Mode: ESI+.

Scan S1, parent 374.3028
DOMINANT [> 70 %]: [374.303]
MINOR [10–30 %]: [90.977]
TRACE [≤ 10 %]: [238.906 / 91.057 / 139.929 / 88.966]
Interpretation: Composition C22H41NNaO2+; not identified further. Another ion of the same compound would help confirm this. It comes off at 9.0 min.

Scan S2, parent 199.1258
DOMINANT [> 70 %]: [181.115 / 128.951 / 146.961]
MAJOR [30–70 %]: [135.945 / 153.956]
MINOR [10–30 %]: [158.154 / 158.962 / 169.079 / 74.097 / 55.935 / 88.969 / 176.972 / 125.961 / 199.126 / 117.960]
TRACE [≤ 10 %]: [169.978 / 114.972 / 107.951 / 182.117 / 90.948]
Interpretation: Losses from the precursor: H2O to 181.115. Formula: undetermined. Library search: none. It comes off at 9.0 min.

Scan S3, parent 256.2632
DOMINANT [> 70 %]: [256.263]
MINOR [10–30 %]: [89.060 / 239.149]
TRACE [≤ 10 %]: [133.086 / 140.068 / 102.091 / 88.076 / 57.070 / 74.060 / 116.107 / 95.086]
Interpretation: Ion formula probably C16H34NO+. It comes off at 9.0 min.

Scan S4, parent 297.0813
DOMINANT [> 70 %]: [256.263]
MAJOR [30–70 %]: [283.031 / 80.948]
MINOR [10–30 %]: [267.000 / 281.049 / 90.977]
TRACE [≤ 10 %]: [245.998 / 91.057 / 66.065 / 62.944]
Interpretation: Reads as metal adduct ion. A better scan would help confirm this. It comes off at 9.1 min.

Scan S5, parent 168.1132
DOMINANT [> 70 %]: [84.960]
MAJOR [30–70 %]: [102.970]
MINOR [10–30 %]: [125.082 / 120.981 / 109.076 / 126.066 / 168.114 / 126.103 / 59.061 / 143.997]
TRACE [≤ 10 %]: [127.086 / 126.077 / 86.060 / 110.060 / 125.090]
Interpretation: Composition C8H14N3O+; not identified further. Another ion of the same compound would help confirm this. Much of the strong signal is not assigned to this ion. It comes off at 9.1 min.

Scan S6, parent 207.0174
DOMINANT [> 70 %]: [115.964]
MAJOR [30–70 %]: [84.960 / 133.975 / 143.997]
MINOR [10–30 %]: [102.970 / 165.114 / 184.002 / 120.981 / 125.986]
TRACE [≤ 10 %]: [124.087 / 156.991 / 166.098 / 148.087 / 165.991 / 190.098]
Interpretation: Reads as inorganic or metal-containing ion. It comes off at 9.1 min.

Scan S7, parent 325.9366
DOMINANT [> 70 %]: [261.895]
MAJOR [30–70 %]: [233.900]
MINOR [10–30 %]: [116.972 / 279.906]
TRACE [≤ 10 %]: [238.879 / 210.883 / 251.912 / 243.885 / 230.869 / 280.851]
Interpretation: Reads as inorganic or metal-containing ion. It comes off at 9.1 min.

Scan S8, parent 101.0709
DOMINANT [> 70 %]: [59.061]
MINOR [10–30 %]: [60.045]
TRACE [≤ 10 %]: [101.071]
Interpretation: C4H9N2O+; most likely C4H8N2O as [M+H]+. No structure assigned. It comes off at 9.1 min.
Assigned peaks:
59.061 = C2H7N2+ (C2H2O lost)
60.045 = C2H6NO+ (C2H3N lost)
101.071 = precursor

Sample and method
Instrument: Q Exactive
Preparation in this study: 80% ethanol extraction of NIST SRM 1950 serum; UHPLC on Phenomenex Luna 1.6 um C18 Polar column coupled to Q Exactive Orbitrap.
Sample metadata: run type: pooled QC; method: C18 Polar column, Q Exactive, LC-MS/MS
Study: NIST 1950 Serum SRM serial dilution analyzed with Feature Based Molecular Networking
Keywords: Benchmark
